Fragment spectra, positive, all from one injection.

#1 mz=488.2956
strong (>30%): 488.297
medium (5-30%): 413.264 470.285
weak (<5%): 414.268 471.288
[M+Na]+ of C26H43NO6; probably glycocholic acid, CC(CCC(=O)NCC(=O)O)C1CCC2C3C(O)CC4CC(O)CCC4(C)C3CC(O)C12C or a near isomer. Likely class: Steroids and steroid derivatives. Eluted at 9.9 min.
Candidates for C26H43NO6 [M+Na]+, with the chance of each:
glycocholic acid, CC(CCC(=O)NCC(=O)O)C1CCC2C3C(O)CC4CC(O)CCC4(C)C3CC(O)C12C 0.39
CC(CCC(=O)NCC(=O)O)C1CCC2C3CC(O)C4CC(O)CCC4(C)C3CC(O)C12C 0.11
CC(CCC(=O)NCC(=O)O)C1CCC2C3(O)CCC4CC(O)CCC4(C)C3CC(O)C12C 0.05
other 0.45
Peak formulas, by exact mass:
413.264 C24H38NaO4+ (loss of C2H5NO2)
470.285 C26H41NNaO5+ (loss of H2O)
488.297 precursor

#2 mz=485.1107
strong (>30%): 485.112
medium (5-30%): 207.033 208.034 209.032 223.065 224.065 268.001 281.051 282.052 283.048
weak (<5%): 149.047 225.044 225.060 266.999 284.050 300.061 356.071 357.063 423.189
Likely siloxane background ion. Eluted at 11.8 min.

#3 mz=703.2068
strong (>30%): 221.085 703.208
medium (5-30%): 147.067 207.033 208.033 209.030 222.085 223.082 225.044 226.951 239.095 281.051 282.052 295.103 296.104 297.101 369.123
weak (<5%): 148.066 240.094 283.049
Likely siloxane background ion. Eluted at 12.1 min.

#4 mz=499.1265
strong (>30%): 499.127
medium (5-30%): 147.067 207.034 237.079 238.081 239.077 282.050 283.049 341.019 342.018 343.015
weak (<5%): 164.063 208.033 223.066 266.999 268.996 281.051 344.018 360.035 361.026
Likely metal adduct ion. Eluted at 12.4 min.

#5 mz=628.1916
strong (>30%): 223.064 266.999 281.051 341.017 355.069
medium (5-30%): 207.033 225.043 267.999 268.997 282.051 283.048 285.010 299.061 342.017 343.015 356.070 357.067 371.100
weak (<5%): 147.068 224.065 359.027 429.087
Unknown. Eluted at 12.6 min.

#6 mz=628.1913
strong (>30%): 223.065 266.999 281.051 341.018 355.069 356.071
medium (5-30%): 147.068 207.033 208.034 216.942 224.065 225.043 267.999 268.996 282.051 283.048 285.010 299.062 342.017 357.068 359.027 371.100
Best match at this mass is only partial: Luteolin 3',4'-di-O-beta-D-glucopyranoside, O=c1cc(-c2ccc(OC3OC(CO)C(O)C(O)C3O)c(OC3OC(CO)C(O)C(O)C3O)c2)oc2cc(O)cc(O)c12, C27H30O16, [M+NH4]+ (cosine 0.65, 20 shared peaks). Eluted at 12.7 min.

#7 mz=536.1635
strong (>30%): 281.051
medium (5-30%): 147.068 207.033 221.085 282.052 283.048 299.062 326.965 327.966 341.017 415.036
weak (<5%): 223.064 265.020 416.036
Likely siloxane background ion. Eluted at 14.0 min.

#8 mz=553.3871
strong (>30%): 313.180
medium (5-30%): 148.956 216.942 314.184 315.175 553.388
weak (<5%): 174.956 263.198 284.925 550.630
Ion formula probably C30H58NaO5S+. Eluted at 14.2 min.
Candidates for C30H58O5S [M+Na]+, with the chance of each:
Didodecyl 3,3'-sulphinylbispropionate, CCCCCCCCCCCCOC(=O)CC[S+]([O-])CCC(=O)OCCCCCCCCCCCC 0.37
other 0.63
Peak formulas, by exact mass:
313.180 C15H30NaO3S+
553.388 precursor

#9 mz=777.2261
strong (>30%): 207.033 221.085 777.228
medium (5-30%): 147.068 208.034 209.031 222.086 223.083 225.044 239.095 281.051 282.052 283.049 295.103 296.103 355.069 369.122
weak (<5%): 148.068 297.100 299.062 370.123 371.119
Likely siloxane background ion. Eluted at 14.3 min.

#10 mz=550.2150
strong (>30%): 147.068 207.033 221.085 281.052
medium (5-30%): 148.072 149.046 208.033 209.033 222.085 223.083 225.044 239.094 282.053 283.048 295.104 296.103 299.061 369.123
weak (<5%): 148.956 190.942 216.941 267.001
Likely siloxane background ion. Eluted at 14.6 min.

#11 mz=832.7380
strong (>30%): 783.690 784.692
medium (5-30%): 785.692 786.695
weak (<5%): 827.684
Ion formula probably C52H98NO6+. Eluted at 15.2 min.
Peak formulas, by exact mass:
783.690 C51H91O5+ (loss of CH7NO)
784.692 C50H90NO5+ (loss of C2H8O)

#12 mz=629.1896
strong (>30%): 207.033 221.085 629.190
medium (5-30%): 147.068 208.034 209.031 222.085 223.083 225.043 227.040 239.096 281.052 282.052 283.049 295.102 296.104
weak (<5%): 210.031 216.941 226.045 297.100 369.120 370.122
Likely siloxane background ion. Eluted at 15.3 min.

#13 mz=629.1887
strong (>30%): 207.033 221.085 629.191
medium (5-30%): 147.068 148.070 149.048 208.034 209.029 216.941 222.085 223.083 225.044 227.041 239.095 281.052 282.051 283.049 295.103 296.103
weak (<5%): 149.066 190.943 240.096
Likely siloxane background ion. Eluted at 15.4 min.

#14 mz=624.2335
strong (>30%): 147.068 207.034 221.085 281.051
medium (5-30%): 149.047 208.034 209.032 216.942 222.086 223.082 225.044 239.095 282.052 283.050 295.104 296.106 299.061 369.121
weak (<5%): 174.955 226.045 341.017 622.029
Likely siloxane background ion. Eluted at 15.4 min.

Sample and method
Source: Streptomyces
Instrument: Bruker maXis ESI Quadrupole TOF
Preparation in this study: Strains grown on YPM agar up to 14 days; agar cores extracted with MeOH, SPE (Evolute ABN), C18 UPLC with water/MeOH 0.1% formic acid gradient, Bruker maXis Q-TOF positive ESI, m/z 150-1550.
This injection: extract: methanol, solid phase extraction; medium: YPM agar; material: agar culture extract
